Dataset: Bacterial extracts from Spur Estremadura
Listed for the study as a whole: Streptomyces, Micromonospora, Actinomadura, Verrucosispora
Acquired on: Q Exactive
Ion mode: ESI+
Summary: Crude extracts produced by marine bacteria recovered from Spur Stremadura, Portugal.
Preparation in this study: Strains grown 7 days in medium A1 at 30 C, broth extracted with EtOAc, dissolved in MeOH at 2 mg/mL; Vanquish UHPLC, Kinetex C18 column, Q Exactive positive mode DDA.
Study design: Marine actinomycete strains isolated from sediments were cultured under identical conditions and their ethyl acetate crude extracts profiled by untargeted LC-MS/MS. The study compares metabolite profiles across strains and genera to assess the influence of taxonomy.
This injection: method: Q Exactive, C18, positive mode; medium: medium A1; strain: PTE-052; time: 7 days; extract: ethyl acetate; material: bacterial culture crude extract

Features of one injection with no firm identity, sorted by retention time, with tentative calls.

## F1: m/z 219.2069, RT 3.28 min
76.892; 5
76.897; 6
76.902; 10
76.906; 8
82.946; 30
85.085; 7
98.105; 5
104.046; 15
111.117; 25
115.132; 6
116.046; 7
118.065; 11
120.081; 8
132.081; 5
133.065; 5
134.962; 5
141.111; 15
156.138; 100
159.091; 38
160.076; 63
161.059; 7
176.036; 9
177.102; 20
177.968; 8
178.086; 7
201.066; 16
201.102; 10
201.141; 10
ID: Tentative composition C11H27N2O2+. Much of the strong signal is not assigned to this ion.

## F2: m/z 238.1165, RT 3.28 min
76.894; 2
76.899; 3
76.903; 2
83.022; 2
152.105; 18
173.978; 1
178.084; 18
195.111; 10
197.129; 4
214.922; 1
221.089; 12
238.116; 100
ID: Tentative composition C9H17N3NaO3+.

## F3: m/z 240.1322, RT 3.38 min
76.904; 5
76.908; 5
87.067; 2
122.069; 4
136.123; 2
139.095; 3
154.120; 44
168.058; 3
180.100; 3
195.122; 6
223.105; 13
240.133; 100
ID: Tentative composition C9H19N3NaO3+.
